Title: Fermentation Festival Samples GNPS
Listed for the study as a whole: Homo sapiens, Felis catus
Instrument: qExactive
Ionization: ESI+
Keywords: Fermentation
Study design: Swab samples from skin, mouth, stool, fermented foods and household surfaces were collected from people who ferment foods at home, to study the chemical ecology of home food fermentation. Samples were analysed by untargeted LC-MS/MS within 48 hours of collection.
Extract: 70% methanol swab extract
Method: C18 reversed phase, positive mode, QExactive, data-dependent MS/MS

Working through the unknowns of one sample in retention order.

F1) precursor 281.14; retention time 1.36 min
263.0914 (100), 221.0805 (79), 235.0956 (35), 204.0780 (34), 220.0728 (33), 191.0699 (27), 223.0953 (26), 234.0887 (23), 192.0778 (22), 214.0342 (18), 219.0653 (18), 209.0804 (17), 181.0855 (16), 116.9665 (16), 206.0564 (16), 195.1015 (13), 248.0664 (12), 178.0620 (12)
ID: Likely calcium adduct ion: CaC12H26O3Na+. Estimated probability 0.53.

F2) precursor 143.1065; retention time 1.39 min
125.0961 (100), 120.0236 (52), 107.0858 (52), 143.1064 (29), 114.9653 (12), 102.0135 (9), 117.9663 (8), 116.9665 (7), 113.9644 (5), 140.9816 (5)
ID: By mass alone: 125.0961 C8H13O+.

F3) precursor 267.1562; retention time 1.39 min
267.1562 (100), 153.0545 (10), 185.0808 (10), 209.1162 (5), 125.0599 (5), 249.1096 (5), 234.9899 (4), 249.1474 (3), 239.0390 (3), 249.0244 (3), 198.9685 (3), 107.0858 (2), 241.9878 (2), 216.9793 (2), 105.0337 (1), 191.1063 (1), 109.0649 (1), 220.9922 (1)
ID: No confident match or formula.

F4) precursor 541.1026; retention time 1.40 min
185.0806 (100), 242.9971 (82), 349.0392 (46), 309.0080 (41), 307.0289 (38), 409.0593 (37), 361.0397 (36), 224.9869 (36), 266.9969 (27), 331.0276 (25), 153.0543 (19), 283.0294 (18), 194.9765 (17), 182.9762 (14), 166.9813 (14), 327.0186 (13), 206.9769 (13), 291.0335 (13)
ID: By mass alone: 153.0543 C8H9O3+.

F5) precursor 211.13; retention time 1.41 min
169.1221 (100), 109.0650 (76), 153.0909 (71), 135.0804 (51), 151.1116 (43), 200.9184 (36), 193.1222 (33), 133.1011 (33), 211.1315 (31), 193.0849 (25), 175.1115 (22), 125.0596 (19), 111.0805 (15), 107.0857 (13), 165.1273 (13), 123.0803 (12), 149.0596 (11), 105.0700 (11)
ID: By mass alone: 169.1221 C10H17O2+, 135.0804 C9H11O+.

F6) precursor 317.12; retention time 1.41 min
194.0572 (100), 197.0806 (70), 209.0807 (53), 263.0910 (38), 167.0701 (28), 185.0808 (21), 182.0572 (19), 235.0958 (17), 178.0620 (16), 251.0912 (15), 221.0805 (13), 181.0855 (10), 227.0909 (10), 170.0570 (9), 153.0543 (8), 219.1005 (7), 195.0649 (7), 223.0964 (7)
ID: By mass alone: 153.0543 C8H9O3+.

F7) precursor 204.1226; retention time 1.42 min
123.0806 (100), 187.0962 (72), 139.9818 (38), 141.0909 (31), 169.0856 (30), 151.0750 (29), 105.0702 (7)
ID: By mass alone: 141.0909 C8H13O2+.

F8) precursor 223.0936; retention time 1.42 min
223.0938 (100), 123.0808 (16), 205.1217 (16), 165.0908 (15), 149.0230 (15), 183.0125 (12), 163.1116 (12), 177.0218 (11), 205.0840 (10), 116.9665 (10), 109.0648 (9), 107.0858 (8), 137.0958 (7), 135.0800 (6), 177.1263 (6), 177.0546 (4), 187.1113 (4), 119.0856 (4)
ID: By mass alone: 137.0958 C9H13O+, 123.0808 C8H11O+, 109.0648 C7H9O+, 107.0858 C8H11+.
